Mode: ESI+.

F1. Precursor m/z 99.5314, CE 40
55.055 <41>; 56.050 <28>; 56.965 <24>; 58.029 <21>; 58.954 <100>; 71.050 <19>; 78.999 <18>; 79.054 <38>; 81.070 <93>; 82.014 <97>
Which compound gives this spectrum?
No formula scored well. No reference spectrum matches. The spectrum may be mixed. Retention time: 0.1 min.

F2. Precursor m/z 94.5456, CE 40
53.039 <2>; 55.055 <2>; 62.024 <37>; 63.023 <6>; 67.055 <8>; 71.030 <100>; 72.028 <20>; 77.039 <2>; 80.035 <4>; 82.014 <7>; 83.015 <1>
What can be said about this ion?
No formula scored well. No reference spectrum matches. The spectrum may be mixed. Retention time: 0.1 min.

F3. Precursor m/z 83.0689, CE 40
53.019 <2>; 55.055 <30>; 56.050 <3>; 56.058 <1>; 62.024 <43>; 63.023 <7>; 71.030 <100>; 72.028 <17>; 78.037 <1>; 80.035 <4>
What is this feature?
No formula scored well. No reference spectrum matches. The spectrum may be mixed. Retention time: 0.2 min.

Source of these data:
Species: Homo sapiens
MS platform: Thermo Orbitrap Exploris 120
Method: positive ion mode, C18
Material: whole blood
This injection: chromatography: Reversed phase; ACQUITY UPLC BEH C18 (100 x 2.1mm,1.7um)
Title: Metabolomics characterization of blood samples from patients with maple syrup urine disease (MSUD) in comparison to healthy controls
